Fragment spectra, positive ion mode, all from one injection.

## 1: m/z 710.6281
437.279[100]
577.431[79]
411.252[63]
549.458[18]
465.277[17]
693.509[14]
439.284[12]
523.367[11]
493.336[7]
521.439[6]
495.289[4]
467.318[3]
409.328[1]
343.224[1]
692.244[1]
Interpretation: Composition C43H84NO6+; not identified further. This scan alone may not settle the call. Some main peaks are unassigned, so the spectrum may be mixed. RT = 1518 s

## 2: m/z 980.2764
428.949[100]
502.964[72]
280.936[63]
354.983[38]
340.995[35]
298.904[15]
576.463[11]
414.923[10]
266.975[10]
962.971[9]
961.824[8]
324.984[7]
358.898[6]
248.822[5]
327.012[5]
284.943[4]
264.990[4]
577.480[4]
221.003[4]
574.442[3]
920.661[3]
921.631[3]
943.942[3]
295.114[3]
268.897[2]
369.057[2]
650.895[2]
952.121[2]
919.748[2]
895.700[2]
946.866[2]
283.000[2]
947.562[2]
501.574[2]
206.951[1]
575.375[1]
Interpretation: Reads as siloxane background ion. This scan alone may not settle the call. RT = 1487 s

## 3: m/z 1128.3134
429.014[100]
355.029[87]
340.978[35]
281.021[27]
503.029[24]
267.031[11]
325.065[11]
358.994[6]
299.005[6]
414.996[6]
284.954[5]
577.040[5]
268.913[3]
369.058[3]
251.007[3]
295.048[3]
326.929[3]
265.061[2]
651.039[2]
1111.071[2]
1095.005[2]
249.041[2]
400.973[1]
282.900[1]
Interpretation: Reads as siloxane background ion. This scan alone may not settle the call. RT = 1521 s

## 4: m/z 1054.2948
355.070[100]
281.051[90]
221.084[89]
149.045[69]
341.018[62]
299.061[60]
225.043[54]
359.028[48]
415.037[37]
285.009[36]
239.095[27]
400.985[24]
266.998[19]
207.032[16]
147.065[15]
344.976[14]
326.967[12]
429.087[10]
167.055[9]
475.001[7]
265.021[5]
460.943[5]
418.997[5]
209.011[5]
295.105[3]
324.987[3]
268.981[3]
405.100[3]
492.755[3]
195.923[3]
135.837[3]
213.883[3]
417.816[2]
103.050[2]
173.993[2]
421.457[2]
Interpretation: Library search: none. No confident formula. Small ions: 149.045 C5H9O5+, 147.065 C6H11O4+. RT = 1507 s

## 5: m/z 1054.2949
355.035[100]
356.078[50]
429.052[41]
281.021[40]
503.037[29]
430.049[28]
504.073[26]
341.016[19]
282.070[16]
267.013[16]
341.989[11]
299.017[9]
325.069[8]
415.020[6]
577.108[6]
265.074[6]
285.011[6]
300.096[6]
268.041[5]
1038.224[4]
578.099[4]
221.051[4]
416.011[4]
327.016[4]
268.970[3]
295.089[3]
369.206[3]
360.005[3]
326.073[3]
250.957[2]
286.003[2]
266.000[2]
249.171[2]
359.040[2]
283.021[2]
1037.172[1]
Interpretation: Reads as siloxane background ion. This scan alone may not settle the call. RT = 1498 s

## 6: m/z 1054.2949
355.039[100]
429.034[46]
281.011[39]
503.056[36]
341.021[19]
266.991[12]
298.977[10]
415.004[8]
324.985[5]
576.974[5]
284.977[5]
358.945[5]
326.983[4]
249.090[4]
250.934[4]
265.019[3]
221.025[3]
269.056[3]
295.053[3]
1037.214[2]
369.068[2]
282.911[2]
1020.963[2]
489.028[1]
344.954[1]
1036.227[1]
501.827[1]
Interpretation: Reads as siloxane background ion. This scan alone may not settle the call. RT = 1498 s

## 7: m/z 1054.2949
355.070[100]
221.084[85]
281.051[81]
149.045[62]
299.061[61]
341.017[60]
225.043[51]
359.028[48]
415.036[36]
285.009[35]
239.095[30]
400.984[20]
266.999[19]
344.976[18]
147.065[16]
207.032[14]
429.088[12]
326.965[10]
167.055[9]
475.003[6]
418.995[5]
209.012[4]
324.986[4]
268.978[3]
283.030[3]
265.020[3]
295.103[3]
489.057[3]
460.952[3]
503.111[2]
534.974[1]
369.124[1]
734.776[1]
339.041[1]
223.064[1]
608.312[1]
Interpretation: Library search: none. No confident formula. Small ions: 149.045 C5H9O5+, 147.065 C6H11O4+. RT = 1498 s

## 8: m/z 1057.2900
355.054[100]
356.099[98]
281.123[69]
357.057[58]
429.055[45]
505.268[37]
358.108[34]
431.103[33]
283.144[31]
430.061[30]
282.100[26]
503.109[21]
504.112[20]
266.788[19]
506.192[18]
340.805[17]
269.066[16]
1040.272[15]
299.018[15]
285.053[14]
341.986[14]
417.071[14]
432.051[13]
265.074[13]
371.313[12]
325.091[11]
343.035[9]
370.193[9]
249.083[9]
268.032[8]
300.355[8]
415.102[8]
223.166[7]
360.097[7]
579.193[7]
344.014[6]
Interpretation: Reads as siloxane background ion. This scan alone may not settle the call. RT = 1507 s

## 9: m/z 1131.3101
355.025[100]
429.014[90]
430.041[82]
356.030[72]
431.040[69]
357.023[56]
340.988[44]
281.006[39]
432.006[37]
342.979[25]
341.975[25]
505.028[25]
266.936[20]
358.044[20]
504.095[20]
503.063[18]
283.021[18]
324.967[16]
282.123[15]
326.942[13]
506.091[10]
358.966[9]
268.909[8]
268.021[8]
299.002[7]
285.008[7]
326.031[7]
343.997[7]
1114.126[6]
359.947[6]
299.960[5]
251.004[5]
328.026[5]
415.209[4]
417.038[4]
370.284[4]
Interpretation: Reads as siloxane background ion. This scan alone may not settle the call. RT = 1522 s

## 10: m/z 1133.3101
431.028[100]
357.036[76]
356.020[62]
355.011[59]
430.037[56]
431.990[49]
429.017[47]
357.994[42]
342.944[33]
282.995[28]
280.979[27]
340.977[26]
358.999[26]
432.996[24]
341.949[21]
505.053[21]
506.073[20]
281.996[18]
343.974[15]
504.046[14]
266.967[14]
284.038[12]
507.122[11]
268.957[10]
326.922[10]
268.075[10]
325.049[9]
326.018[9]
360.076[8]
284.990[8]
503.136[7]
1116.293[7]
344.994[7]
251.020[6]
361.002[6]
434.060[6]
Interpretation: Reads as siloxane background ion. This scan alone may not settle the call. RT = 1524 s

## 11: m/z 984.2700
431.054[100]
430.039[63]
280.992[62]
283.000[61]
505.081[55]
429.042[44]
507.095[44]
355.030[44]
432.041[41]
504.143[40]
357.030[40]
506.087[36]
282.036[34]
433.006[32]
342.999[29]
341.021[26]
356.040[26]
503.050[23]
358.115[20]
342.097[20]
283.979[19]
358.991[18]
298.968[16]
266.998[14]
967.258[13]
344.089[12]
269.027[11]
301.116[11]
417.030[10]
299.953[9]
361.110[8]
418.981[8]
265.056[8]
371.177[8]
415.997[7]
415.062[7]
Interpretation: Reads as siloxane background ion. This scan alone may not settle the call. RT = 1471 s

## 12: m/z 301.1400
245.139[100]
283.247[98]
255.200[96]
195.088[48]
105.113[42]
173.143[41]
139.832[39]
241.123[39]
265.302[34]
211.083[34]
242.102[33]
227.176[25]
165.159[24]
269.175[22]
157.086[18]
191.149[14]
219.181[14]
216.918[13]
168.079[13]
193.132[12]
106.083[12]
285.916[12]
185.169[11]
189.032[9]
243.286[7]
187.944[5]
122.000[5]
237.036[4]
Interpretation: Composition C16H22NaO4+; not identified further. This ion alone may not settle the call. Some main peaks are unassigned, so the spectrum may be mixed. RT = 1504 s

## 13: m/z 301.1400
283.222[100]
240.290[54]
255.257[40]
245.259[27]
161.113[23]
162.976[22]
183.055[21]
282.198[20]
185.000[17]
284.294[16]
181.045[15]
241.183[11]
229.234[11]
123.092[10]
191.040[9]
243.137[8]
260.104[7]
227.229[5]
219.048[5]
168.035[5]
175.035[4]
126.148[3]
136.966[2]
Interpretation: Composition C16H22NaO4+; not identified further. This ion alone may not settle the call. Some main peaks are unassigned, so the spectrum may be mixed. RT = 1487 s

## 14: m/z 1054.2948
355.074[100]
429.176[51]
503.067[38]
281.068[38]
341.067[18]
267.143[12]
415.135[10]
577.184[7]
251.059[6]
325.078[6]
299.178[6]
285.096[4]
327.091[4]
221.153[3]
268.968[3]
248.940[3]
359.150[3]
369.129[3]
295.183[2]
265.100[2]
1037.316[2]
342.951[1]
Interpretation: Reads as siloxane background ion. This scan alone may not settle the call. RT = 1507 s

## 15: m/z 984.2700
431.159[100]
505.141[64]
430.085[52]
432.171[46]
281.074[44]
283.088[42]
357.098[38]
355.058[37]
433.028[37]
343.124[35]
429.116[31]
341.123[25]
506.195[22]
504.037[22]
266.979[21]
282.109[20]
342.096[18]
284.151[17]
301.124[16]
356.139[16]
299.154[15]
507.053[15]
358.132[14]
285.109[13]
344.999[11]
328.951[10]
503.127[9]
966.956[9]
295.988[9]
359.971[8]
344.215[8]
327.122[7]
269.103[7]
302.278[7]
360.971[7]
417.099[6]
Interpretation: Reads as siloxane background ion. This scan alone may not settle the call. RT = 1480 s

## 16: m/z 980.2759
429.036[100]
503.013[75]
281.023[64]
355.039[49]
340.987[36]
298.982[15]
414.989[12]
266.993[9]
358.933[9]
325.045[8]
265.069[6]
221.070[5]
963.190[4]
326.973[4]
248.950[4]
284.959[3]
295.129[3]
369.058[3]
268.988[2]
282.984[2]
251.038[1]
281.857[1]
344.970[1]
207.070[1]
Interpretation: Reads as siloxane background ion. This scan alone may not settle the call. RT = 1469 s

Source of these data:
Acquired on: LTQ Velos ETD
Study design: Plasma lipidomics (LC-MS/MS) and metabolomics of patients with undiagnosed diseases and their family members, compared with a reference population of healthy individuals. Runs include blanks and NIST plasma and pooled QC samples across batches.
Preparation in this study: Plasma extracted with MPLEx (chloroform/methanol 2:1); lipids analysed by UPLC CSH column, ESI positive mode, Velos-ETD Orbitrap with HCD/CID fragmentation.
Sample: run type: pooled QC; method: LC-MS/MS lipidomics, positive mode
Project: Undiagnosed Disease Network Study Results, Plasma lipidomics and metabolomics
